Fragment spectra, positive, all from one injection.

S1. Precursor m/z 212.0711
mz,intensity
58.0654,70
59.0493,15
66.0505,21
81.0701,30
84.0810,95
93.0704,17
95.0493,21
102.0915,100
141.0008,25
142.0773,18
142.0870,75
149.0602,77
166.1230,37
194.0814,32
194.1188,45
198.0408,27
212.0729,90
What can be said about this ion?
Low-mass fragments fit 59.0493 C3H7O+, 58.0654 C3H8N+. Observed at 604 s.

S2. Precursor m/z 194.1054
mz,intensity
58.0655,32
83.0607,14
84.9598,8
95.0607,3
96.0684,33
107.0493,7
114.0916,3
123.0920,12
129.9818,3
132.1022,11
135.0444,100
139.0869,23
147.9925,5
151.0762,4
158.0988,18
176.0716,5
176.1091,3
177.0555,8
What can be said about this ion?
Low-mass fragments fit 139.0869 C7H11N2O+, 123.0920 C7H11N2+, 83.0607 C4H7N2+, 58.0655 C3H8N+. Observed at 587 s.

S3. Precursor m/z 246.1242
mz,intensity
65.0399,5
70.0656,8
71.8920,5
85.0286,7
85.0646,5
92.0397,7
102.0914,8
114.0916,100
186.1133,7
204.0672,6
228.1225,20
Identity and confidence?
Candidate ion formulas, none certain: C13H16N3O2+, score 0.76. The first would be C13H15N3O2 as [M+H]+. Under C13H16N3O2+: main product ions: 114.0916 C6H12NO+, 102.0914 C5H12NO+, 85.0646 C5H9O+, 85.0286 C4H5O2+, 70.0656 C4H8N+. Observed at 589 s.

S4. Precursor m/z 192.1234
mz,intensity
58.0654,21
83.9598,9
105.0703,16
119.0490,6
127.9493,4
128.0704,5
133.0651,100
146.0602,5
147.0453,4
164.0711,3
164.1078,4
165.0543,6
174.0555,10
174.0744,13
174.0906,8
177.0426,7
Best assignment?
Ion formula probably C8H18NO4+. The call may need more than this one scan. Observed at 593 s.

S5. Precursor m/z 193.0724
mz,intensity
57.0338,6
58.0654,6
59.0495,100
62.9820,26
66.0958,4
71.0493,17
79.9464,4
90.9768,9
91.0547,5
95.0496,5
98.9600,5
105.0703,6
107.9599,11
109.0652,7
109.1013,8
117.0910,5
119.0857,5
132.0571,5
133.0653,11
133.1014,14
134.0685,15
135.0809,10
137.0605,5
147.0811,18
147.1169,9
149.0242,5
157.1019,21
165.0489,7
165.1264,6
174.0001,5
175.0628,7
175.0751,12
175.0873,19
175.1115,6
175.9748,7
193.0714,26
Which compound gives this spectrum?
Candidate ion formulas, none certain: C8H9N4O2+, score 0.15. Low-mass fragments fit 135.0809 C9H11O+, 71.0493 C4H7O+, 59.0495 C3H7O+, 58.0654 C3H8N+, 57.0338 C3H5O+. Observed at 602 s.

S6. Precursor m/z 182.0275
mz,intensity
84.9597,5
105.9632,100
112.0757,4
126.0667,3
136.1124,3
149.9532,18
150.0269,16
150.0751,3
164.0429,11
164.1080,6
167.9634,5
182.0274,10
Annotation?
Likely calcium adduct ion: CaC2H12N3O2S+. Observed at 601 s.

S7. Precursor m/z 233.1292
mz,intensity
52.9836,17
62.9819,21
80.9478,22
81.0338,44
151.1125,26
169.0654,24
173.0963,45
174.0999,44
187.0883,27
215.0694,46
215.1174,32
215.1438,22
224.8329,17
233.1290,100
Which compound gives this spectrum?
Ion formula probably C13H17N2O2+. This scan alone may not settle the call. Observed at 581 s.

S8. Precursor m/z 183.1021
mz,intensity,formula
57.0341,7,C3H5O+
57.0702,18,C4H9+
69.0701,16,C5H9+
71.0493,13,C4H7O+
79.0544,10,C6H7+
81.0700,8,C6H9+
83.0490,9,C5H7O+
83.0858,11,C6H11+
85.0649,20,C5H9O+ loss of C5H6O2
88.0216,10,
88.9529,15,
93.0699,15,C7H9+ loss of C3H6O3
95.0860,11,C7H11+ loss of C3H4O3
97.0652,24,C6H9O+ loss of C4H6O2
97.1013,9,C7H13+ loss of C3H2O3
102.0915,17,
103.0954,9,
107.0859,35,C8H11+ loss of C2H4O3
108.9613,35,
109.0652,39,C7H9O+ loss of C3H6O2
111.0444,71,C6H7O2+ loss of C4H8O
111.0811,13,C7H11O+ loss of C3H4O2
121.1017,38,C9H13+ loss of CH2O3
123.0445,19,C7H7O2+ loss of C3H8O
125.0234,16,C6H5O3+ loss of C4H10
125.0599,28,C7H9O2+ loss of C3H6O
125.0705,10,
125.0963,28,C8H13O+ loss of C2H2O2
137.0601,29,C8H9O2+ loss of C2H6O
139.0757,8,C8H11O2+ loss of C2H4O
139.1123,26,C9H15O+ loss of CO2
149.0600,29,C9H9O2+ loss of CH6O
149.0963,15,
153.0173,100,
153.0545,15,C8H9O3+ loss of C2H6
167.1071,19,
What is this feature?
Likely formula C10H14O3 ([M+H]+, ion C10H15O3+). Observed at 605 s.
Chance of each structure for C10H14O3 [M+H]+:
- 4-(Ethoxymethyl)-2-methoxyphenol, CCOCc1ccc(O)c(OC)c1 12%
- erythro anethole glycol, COc1ccc(C(O)C(C)O)cc1 3%
- other 85%

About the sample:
Instrument: Q Exactive
Preparation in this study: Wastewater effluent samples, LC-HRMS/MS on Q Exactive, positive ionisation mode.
Material: wastewater effluent
Method: positive mode LC-MS/MS Q Exactive
Dataset: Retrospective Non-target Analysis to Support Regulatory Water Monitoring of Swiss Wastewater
